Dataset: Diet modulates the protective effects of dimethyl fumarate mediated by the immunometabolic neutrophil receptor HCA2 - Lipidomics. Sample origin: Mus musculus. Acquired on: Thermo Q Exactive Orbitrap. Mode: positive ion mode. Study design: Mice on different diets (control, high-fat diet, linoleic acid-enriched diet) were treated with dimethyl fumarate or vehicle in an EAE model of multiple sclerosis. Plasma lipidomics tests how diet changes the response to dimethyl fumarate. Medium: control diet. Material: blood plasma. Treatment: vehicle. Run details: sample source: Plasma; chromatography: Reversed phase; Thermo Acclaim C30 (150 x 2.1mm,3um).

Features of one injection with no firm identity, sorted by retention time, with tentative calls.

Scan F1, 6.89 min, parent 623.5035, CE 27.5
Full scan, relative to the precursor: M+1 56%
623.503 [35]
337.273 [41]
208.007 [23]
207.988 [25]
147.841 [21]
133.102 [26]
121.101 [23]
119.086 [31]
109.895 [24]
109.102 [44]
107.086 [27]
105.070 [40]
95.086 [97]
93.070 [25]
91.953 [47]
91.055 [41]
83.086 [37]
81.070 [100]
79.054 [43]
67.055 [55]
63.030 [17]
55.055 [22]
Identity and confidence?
Tentative composition C41H67O4+.
Peaks:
55.055: C4H7+
67.055: C5H7+
79.054: C6H7+
81.070: C6H9+
83.086: C6H11+
91.055: C7H7+
93.070: C7H9+
95.086: C7H11+
105.070: C8H9+
107.086: C8H11+
109.102: C8H13+
119.086: C9H11+
121.101: C9H13+
133.102: C10H13+
337.273: C21H37O3+
623.503: precursor

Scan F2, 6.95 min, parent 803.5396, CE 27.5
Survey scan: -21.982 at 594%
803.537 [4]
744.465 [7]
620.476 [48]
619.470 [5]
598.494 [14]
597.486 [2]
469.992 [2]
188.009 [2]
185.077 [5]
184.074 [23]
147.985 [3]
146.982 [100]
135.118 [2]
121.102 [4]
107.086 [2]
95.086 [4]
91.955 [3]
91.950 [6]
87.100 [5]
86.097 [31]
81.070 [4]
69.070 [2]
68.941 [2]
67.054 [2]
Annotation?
Tentative composition C46H77NO8P+. The selected precursor is its M+1 isotope peak.

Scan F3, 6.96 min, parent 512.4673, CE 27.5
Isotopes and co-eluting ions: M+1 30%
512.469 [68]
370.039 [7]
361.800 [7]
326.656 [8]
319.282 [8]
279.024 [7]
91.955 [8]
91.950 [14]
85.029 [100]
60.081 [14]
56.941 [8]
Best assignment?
Composition C31H62NO4+; not identified further. Likely class: Fatty Acyls. A better scan would help confirm this.
Peaks:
60.081: C3H10N+
85.029: C4H5O2+
512.469: precursor

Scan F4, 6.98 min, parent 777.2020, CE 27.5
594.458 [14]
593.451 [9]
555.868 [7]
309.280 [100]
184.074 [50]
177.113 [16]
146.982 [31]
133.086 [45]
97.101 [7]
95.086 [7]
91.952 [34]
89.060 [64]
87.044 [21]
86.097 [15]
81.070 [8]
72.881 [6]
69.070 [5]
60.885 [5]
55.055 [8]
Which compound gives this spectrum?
Low-mass fragments fit 97.101 C7H13+, 95.086 C7H11+, 89.060 C4H9O2+, 87.044 C4H7O2+, 86.097 C5H12N+, 81.070 C6H9+, 69.070 C5H9+, 55.055 C4H7+. Commonly read as 89.060 (polyethylene glycol unit), though other structures fit. The spectrum may be mixed.

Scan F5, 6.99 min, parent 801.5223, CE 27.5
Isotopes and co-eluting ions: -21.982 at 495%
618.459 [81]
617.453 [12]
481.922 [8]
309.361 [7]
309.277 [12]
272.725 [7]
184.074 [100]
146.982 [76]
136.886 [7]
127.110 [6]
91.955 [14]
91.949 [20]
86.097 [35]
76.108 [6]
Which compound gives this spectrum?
Tentative composition C44H76NNaO8P+. The selected precursor is its M+1 isotope peak.

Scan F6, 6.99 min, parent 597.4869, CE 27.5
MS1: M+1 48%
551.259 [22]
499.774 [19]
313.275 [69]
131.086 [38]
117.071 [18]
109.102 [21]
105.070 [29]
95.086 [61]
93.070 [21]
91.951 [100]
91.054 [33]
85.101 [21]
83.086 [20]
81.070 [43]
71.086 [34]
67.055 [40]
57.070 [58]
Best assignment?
Composition C39H65O4+; not identified further. A better scan would help confirm this.
Peaks:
57.070: C4H9+
67.055: C5H7+
71.086: C5H11+
81.070: C6H9+
83.086: C6H11+
85.101: C6H13+
91.054: C7H7+
93.070: C7H9+
95.086: C7H11+
105.070: C8H9+
109.102: C8H13+
117.071: C9H9+
131.086: C10H11+
313.275: C19H37O3+

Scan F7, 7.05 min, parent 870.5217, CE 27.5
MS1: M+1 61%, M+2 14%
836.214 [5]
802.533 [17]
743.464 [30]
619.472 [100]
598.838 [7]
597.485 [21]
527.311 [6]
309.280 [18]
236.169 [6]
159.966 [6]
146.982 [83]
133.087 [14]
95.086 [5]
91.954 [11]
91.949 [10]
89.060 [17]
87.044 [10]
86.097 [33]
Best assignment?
Low-mass fragments fit 89.060 C4H9O2+, 87.044 C4H7O2+, 86.097 C5H12N+. Commonly read as 89.060 (polyethylene glycol unit), 86.097 (leucine or isoleucine immonium), though other structures fit.

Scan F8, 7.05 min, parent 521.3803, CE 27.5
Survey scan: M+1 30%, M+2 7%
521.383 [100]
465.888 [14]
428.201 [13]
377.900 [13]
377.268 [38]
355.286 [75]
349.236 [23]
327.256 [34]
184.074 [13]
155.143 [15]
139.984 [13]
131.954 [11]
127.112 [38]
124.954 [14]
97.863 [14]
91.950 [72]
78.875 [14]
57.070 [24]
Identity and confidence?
Ion C29H54NaO6+, likely [M+Na]+ of C29H54O6; structure open.
Peaks:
57.070: C4H9+
127.112: C8H15O+
155.143: C10H19O+
184.074: C9H12O4+•
327.256: C19H35O4+
349.236: C19H34NaO4+
377.268: C21H38NaO4+
521.383: precursor

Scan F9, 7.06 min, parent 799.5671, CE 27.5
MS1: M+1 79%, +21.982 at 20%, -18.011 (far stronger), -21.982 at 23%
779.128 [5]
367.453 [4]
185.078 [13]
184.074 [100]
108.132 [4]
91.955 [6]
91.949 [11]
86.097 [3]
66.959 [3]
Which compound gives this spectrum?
Likely the lipid PC 36:4;O (C44H80NO9P, [M+H]+). The selected precursor is its M+1 isotope peak.

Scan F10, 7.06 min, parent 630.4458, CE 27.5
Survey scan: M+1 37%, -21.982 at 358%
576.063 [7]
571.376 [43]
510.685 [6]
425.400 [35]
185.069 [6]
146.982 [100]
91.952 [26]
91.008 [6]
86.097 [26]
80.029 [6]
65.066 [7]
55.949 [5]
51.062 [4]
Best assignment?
Ion C32H66NNaO7P+, likely [M+Na]+ of C32H66NO7P; structure open.
Peaks:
86.097: C5H12N+
146.982: C2H5NaO4P+
425.400: C27H53O3+
571.376: C29H57NaO7P+ (loss of C3H9N)

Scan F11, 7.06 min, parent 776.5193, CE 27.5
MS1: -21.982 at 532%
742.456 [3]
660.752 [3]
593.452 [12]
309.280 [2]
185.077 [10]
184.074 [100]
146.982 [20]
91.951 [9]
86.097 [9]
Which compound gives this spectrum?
Tentative composition C42H76NNaO8P+. Likely class: Glycerophospholipids. A better scan would help confirm this.
Peaks:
86.097: C5H12N+
146.982: C2H5NaO4P+

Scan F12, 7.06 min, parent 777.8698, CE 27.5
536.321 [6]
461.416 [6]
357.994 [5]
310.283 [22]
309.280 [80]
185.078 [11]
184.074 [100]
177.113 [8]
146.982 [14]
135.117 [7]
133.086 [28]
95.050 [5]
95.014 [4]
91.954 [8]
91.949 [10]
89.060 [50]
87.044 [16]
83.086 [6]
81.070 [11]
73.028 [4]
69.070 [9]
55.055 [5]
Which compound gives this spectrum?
Low-mass fragments fit 135.117 C10H15+, 95.050 C6H7O+, 89.060 C4H9O2+, 87.044 C4H7O2+, 83.086 C6H11+, 81.070 C6H9+, 69.070 C5H9+, 55.055 C4H7+. Commonly read as 89.060 (polyethylene glycol unit), though other structures fit. The spectrum may be mixed.

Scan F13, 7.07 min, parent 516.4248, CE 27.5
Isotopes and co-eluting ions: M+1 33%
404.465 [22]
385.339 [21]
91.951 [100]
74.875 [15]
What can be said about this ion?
Tentative composition C29H58NO6+. Another ion of the same compound would help confirm this. Some main peaks are unassigned, so the spectrum may be mixed.

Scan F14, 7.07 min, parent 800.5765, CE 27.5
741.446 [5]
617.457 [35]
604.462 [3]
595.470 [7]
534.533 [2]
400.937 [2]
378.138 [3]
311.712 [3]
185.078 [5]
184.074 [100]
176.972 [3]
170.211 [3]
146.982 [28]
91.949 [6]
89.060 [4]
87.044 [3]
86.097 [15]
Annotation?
Ion C44H83NO9P+, likely [M+H]+ of C44H82NO9P; structure open. Likely class: Glycerophospholipids. The spectrum may be mixed.
Peaks:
86.097: C5H12N+
184.074: C5H15NO4P+
595.470: C32H68O7P+
617.457: C34H66O7P+

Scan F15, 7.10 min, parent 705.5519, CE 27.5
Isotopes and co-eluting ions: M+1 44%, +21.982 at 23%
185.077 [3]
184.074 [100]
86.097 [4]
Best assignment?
Ion C38H78N2O7P+, likely [M+H]+ of C38H77N2O7P; structure open.
Peaks:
184.074: C5H15NO4P+

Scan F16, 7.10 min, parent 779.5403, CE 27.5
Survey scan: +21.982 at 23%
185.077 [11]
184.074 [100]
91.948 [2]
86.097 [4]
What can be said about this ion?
Likely the lipid PC 36:6 (C44H76NO8P, [M+H]+). The selected precursor is its M+1 isotope peak.
